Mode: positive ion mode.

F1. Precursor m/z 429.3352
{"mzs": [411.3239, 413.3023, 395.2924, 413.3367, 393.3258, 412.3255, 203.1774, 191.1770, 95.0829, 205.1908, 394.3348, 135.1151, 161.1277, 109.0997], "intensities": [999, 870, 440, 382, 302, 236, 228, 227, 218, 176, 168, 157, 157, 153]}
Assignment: Mass differences fit H2O to 411.3239. Ranked ion formulas (unconfirmed): C23H45N2O5+ (score 0.22, explains 82%). RT = 11.4 min

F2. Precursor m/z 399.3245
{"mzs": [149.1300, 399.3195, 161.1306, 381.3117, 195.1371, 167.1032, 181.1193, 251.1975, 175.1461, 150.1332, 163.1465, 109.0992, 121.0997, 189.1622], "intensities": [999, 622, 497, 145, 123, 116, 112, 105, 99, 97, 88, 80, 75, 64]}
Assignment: Mass differences fit H2O to 381.3117. Ranked ion formulas (unconfirmed): C22H43N2O4+ (score 0.62, explains 95%). If right, neutral C22H42N2O4, [M+H]+. Under C22H43N2O4+: fragments: 381.3117 C22H41N2O3+, 195.1371 C12H19O2+, 181.1193 C6H17N2O4+, 175.1461 C13H19+, 167.1032 C5H15N2O4+, 163.1465 C12H19+, 109.0992 C8H13+. RT = 11.1 min

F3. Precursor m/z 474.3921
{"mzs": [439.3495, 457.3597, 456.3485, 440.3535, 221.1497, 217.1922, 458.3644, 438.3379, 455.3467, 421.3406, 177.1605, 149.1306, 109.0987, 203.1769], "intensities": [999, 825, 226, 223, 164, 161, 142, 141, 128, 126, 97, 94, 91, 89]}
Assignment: The ion is C30H52NO3+. This scan alone may not settle the call. RT = 11.3 min

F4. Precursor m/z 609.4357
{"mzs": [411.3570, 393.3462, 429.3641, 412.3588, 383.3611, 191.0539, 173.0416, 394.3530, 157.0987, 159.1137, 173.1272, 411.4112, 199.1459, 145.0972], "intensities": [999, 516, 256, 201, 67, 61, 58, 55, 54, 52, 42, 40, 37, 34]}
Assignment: Ion formula probably C35H61O8+. Another ion of the same compound would help confirm this. Confidence 0.60. RT = 11.0 min.
Peak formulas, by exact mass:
- m/z 411.3570 C29H47O+
- m/z 191.0539 C7H11O6+

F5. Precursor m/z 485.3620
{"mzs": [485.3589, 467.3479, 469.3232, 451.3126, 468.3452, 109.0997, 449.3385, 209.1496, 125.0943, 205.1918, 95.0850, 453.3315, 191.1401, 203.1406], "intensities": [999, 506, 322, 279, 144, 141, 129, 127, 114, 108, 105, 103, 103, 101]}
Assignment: Ion formula probably C31H49O4+. RT = 11.3 min

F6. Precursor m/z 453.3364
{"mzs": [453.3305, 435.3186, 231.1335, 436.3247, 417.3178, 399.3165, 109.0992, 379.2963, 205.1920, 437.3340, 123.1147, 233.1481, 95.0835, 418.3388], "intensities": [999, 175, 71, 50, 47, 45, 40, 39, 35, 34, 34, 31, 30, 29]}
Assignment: Ion formula probably C30H45O3+. RT = 11.1 min

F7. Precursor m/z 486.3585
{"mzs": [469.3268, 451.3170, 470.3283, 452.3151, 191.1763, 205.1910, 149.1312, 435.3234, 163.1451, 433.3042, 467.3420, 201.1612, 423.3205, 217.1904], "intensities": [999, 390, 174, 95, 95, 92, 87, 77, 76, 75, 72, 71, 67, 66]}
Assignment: Mass differences fit H2O + NH3 to 451.3170. RT = 11.1 min

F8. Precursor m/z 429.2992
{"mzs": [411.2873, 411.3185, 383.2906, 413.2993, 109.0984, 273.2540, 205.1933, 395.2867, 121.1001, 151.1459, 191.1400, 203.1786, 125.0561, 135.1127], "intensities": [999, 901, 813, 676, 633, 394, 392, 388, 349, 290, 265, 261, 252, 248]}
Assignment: Ion formula probably C27H41O4+. This scan alone may not settle the call. RT = 11.0 min

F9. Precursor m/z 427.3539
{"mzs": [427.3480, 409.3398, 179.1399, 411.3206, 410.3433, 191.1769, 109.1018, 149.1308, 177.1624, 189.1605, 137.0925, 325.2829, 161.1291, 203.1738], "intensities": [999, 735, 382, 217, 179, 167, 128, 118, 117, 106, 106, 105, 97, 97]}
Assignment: Mass differences fit H2O to 409.3398. Ranked ion formulas (unconfirmed): C24H47N2O4+ (score 0.89, explains 87%); C27H48NaO2+ (score 0.10, explains 86%). If right, neutral C24H46N2O4, [M+H]+. Under C24H47N2O4+: fragments: 411.3206 C23H43N2O4+, 409.3398 C24H45N2O3+, 325.2829 C19H37N2O2+, 179.1399 C7H19N2O3+, 137.0925 C4H13N2O3+, 109.1018 C8H13+. RT = 11.1 min

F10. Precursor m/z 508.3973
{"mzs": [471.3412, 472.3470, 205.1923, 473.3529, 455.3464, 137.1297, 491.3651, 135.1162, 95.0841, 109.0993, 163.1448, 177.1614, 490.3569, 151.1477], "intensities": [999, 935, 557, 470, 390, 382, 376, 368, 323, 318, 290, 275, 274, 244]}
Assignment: Ion formula probably C30H54NO5+. Another ion of the same compound would help confirm this. Much of the strong signal is not assigned to this ion. RT = 11.4 min

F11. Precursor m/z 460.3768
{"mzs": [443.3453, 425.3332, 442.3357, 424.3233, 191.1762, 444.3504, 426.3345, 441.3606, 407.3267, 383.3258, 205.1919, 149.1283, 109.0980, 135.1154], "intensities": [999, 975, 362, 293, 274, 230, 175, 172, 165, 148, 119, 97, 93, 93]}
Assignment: The ion is C29H50NO3+. This scan alone may not settle the call. RT = 11.1 min

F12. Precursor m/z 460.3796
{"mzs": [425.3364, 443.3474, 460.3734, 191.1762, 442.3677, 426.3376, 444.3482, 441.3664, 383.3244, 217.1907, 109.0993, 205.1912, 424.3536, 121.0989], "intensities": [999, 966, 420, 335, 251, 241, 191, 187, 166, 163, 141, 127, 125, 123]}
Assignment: Ion formula probably C29H50NO3+. Possibly formed in the source. Confidence 0.69. RT = 11.5 min.
Peak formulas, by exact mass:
- m/z 460.3734 C29H50NO3+ precursor
- m/z 443.3474 C29H47O3+ (loss of NH3)
- m/z 442.3677 C29H48NO2+ (loss of H2O)
- m/z 425.3364 C29H45O2+ (loss of H2O + NH3)
- m/z 424.3536 C29H46NO+ (loss of 2 H2O)
- m/z 109.0993 C8H13+

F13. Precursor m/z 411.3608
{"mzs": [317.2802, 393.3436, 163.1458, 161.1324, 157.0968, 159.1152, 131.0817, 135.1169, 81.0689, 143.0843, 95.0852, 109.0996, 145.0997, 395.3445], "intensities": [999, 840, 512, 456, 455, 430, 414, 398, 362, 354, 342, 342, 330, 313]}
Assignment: Ranked ion formulas (unconfirmed): C24H47N2O3+ (score 0.18, explains 87%). RT = 11.2 min

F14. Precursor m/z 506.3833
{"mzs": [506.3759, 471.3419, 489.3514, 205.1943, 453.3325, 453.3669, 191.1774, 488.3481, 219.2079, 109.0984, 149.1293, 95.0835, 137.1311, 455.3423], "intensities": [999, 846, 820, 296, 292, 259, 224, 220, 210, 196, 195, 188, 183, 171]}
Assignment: Mass differences fit H2O + NH3 to 471.3419. RT = 11.5 min

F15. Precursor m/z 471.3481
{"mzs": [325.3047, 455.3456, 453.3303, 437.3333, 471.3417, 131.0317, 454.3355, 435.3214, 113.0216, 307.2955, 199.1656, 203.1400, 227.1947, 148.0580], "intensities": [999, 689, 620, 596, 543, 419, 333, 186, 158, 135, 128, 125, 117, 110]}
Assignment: Ion formula probably C30H47O4+. This scan alone may not settle the call. Much of the strong signal is not assigned to this ion. RT = 11.6 min

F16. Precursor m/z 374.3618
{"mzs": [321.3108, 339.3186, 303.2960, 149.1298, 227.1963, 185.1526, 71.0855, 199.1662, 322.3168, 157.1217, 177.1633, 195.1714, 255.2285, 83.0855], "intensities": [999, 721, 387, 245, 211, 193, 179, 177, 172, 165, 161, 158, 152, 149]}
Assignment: Ion formula probably C22H48NO3+. Another ion of the same compound would help confirm this. Much of the strong signal is not assigned to this ion. RT = 11.7 min

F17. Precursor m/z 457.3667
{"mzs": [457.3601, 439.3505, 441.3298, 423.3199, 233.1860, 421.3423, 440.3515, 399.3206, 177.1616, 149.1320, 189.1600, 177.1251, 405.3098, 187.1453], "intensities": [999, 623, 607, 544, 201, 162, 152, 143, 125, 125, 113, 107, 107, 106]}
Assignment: Mass differences fit 2 H2O to 421.3423. Ranked ion formulas (unconfirmed): C25H49N2O5+ (score 0.09, explains 95%). RT = 11.1 min

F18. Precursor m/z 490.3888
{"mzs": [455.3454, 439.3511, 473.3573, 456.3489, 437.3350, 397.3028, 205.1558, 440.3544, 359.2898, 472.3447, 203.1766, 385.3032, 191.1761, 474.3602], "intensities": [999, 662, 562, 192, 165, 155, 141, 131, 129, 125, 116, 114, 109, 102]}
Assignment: C30H52NO4+; most likely C30H48O4 as [M+NH4]+. No structure assigned. RT = 11.4 min

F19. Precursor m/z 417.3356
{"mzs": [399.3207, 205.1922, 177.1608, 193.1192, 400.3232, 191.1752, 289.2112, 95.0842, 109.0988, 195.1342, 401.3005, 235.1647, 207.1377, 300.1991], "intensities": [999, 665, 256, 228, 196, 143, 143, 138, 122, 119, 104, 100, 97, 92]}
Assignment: The ion is C27H45O3+. Much of the strong signal is not assigned to this ion. RT = 11.3 min

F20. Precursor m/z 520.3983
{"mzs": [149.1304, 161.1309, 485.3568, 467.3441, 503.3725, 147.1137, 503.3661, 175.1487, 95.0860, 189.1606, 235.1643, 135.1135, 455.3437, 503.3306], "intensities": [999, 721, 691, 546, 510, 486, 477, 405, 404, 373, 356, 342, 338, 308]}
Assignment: Ion formula probably C31H54NO5+. Confidence 0.64. RT = 11.0 min.
Peak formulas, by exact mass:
- m/z 503.3725 C31H51O5+ (loss of NH3)
- m/z 503.3661 C31H51O5+ (loss of NH3)
- m/z 485.3568 C31H49O4+ (loss of H2O + NH3)
- m/z 175.1487 C13H19+
- m/z 95.0860 C7H11+

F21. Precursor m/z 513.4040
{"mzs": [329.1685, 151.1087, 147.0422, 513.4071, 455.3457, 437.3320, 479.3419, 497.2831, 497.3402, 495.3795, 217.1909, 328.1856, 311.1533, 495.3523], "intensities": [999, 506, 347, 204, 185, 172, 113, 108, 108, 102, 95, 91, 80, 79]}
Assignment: The ion is C32H53N2O3+. Another ion of the same compound would help confirm this. RT = 11.2 min

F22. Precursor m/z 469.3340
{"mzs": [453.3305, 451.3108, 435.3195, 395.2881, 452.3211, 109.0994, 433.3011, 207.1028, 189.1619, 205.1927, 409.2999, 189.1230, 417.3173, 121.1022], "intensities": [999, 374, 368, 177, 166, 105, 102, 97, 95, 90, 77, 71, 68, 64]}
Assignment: The ion is C30H45O4+. Much of the strong signal is not assigned to this ion. RT = 11.6 min

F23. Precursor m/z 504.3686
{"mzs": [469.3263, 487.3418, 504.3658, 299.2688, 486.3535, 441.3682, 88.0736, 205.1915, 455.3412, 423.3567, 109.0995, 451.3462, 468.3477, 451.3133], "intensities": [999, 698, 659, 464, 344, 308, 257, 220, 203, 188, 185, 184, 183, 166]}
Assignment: Ion formula probably C30H50NO5+. Confidence 0.85. RT = 11.4 min.
Peak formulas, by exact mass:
- m/z 504.3658 C30H50NO5+ precursor
- m/z 487.3418 C30H47O5+ (loss of NH3)
- m/z 486.3535 C30H48NO4+ (loss of H2O)
- m/z 469.3263 C30H45O4+ (loss of H2O + NH3)
- m/z 468.3477 C30H46NO3+ (loss of 2 H2O)
- m/z 451.3462 C27H47O5+ (loss of C3H3N)
- m/z 109.0995 C8H13+
- m/z 88.0736 C4H10NO+

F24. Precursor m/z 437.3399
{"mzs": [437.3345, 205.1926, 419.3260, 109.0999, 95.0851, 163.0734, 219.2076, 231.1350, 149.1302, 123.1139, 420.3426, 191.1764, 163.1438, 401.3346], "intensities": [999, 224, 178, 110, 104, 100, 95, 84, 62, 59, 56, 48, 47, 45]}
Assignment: Mass differences fit H2O to 419.3260. Ranked ion formulas (unconfirmed): C25H45N2O4+ (score 0.31, explains 86%); C28H46NaO2+ (score 0.13, explains 85%). RT = 11.7 min

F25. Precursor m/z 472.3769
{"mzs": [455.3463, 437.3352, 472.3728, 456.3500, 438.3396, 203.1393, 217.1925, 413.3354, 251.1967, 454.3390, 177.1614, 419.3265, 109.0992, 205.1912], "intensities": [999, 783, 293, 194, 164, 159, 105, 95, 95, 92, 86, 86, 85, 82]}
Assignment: C30H50NO3+; most likely C30H46O3 as [M+NH4]+. No structure assigned. RT = 11.2 min

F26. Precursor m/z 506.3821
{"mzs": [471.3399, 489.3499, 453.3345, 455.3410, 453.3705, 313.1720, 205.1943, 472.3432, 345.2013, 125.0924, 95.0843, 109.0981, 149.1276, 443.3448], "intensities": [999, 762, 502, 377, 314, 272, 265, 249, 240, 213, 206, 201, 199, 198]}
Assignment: Not annotated. RT = 11.2 min

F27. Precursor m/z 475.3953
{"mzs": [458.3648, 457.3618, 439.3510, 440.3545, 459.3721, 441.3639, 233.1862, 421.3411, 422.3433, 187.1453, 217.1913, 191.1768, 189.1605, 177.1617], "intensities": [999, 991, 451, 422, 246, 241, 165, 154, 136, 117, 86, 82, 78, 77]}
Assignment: Ion formula probably C30H52NO3+. The selected precursor is its M+1 isotope peak. Confidence 0.63. RT = 11.0 min

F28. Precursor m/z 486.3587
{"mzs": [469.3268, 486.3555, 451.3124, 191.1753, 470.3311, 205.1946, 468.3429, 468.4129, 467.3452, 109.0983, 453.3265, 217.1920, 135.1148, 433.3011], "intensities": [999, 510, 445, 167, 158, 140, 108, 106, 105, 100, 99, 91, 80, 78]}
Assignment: C30H48NO4+; most likely C30H44O4 as [M+NH4]+. No structure assigned. This scan alone may not settle the call. Confidence 0.88. RT = 11.5 min.
Peak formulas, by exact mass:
- m/z 486.3555 C30H48NO4+ precursor
- m/z 469.3268 C30H45O4+ (loss of NH3)
- m/z 468.3429 C30H46NO3+ (loss of H2O)
- m/z 135.1148 C10H15+

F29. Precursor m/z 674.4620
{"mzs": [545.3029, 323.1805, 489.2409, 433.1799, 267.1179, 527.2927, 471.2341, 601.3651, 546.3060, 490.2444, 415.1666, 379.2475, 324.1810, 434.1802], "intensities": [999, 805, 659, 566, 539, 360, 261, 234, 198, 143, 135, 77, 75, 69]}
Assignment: The ion is C39H64NO8+. RT = 11.3 min

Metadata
Organism or sample type: Euphorbia platyclada
Acquired on: Maxis II q-TOF
Preparation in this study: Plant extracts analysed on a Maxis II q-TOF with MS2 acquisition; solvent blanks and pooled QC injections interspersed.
Project: Various plant parts
Keywords: Euphorbia, LC-MS
